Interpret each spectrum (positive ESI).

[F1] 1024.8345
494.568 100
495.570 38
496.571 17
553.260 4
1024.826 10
Ion formula probably C67H110NO6+. Estimated probability 0.57. Retention time: 9.6 min.
Assigned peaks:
  1024.826 = precursor
  494.568 = C34H72N+

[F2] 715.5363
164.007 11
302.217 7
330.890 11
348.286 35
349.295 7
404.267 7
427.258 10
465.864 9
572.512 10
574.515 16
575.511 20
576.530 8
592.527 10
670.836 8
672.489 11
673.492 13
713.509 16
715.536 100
A weak lead: PE-Cer 35:0;O3, C37H77N2O7P, [M+Na]+. This ion alone may not settle the call. Estimated probability 0.90. Retention time: 11.8 min.
Assigned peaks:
  715.536 = precursor
  673.492 = C34H71N2NaO7P+
  672.489 = C35H72NNaO7P+
  574.515 = C35H69NNaO3+
  164.007 = C2H8NNaO4P+

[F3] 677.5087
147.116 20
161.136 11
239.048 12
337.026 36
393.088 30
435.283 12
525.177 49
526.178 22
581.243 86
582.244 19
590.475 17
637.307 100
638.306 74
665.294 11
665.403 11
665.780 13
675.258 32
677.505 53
Ion formula probably C37H70N2NaO7+. This ion alone may not settle the call. Some main peaks are unassigned, so the spectrum may be mixed. Retention time: 9.7 min.

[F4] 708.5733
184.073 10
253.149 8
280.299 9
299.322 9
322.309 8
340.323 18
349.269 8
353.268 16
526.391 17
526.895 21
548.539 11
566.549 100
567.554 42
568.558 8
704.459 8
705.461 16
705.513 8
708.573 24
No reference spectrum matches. Ranked ion formulas (unconfirmed): C42H78NO7+ (70% of fragment height). Retention time: 10.0 min.

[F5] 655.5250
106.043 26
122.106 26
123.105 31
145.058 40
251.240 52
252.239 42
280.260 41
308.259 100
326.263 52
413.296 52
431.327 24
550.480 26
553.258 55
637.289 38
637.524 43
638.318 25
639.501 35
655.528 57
C37H71N2O7+; most likely C37H70N2O7 as [M+H]+. No structure assigned. Estimated probability 0.77. Retention time: 9.6 min.
Assigned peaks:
  655.528 = precursor
  639.501 = C36H67N2O7+
  550.480 = C34H64NO4+
  308.259 = C19H34NO2+
  251.240 = C17H31O+
Candidates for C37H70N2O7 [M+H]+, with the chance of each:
  CC(C)CCCCCCCCCCCC(=O)OC(CCCCCCCCCCCC(C)C)CC(=O)NCC(=O)NC(CO)C(=O)O (0.44)
  NAGlySer 15:0/17:0, CCCCCCCCCCCCCCC(=O)OC(CCCCCCCC)CCCCCCCC(=O)NCC(=O)NC(CO)C(=O)O (0.07)
  CCCC(C)CCCCCCCCCC(CC(=O)NCC(=O)NC(CO)C(=O)O)OC(=O)CCCCCCCCCCCC(C)C (0.05)
  none of these (0.44)

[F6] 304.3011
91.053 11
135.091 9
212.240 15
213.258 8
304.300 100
Ion formula probably C21H38N+. Likely class: Benzene and substituted derivatives. Estimated probability 0.83. Retention time: 11.8 min.
Assigned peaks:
  304.300 = precursor
  213.258 = C15H33+
  212.240 = C14H30N+
  91.053 = C7H7+

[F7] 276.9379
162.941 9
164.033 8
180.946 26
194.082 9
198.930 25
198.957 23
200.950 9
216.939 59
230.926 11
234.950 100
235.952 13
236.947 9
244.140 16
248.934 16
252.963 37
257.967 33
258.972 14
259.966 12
Likely inorganic or metal-containing ion. This scan alone may not settle the call. Estimated probability 0.78. Retention time: 7.0 min.

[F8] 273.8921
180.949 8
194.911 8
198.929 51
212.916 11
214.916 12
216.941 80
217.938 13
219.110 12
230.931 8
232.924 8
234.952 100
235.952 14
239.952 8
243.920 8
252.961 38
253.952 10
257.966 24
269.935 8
Likely inorganic or metal-containing ion. This scan alone may not settle the call. Estimated probability 0.73. Retention time: 13.5 min.

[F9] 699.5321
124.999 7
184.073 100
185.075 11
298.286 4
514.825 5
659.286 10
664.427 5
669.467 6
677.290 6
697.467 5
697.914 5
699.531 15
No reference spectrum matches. Ranked ion formulas (unconfirmed): C40H76O7P+ (51% of fragment height). Retention time: 10.4 min.

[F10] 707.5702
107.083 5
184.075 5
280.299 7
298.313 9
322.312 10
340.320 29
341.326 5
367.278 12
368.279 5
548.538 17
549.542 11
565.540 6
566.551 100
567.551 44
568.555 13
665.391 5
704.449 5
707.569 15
Probably PE-Cer 36:0;O3, C38H79N2O7P, as [M+H]+. Estimated probability 0.90. Retention time: 9.7 min.
Assigned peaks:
  707.569 = precursor
  566.551 = C36H72NO3+
  340.320 = C21H42NO2+
  322.312 = C21H40NO+
  298.313 = C19H40NO+
  280.299 = C19H38N+
  107.083 = C3H11N2O2+

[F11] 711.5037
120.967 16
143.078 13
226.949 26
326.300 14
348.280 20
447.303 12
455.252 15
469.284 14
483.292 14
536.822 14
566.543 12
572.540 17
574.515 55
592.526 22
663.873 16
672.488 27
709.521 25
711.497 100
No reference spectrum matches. Ranked ion formulas (unconfirmed): C37H73N2NaO7P+ (85% of fragment height). Retention time: 12.6 min.

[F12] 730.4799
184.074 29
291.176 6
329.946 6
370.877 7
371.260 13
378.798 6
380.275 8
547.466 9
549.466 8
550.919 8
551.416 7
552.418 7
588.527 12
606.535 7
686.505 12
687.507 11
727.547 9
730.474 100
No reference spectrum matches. Ranked ion formulas (unconfirmed): C37H74KNO8P+ (77% of fragment height). Retention time: 10.4 min.

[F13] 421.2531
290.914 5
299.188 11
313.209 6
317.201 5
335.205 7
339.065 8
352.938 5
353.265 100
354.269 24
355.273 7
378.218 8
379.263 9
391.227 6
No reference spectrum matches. Ranked ion formulas (unconfirmed): C23H37N2O3S+ (70% of fragment height). Retention time: 9.2 min.

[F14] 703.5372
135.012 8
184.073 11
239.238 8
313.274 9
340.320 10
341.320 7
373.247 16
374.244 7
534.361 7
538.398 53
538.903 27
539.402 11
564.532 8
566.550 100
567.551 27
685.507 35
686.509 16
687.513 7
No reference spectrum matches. Ranked ion formulas (unconfirmed): C40H71N4O6+ (90% of fragment height). Retention time: 9.2 min.

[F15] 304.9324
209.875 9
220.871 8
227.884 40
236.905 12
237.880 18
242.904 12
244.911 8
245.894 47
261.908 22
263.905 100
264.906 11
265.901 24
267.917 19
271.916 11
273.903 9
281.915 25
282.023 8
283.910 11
Likely inorganic or metal-containing ion. Estimated probability 0.80. Retention time: 13.5 min.

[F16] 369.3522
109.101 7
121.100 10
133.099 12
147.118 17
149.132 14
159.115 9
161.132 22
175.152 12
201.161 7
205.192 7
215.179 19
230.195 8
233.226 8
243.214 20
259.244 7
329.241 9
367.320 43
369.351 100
The ion is C27H45+. Retention time: 10.7 min.

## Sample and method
Mass spectrometer: maXis
Preparation in this study: Tooth scrapings extracted with 2:1:1 methanol-acetonitrile-water, sonicated, dried, redissolved in 80% methanol; UPLC Kinetex C18, maXis Q-TOF, positive ESI, m/z 50-2000, data-dependent MS/MS.
Run details: clinical group: chronic periodontitis; method: C18 reversed-phase UPLC, maXis Q-TOF, positive ESI; time: month 3 (visit 3)
Title: Periodontitis
Keywords: periodontitis
Repository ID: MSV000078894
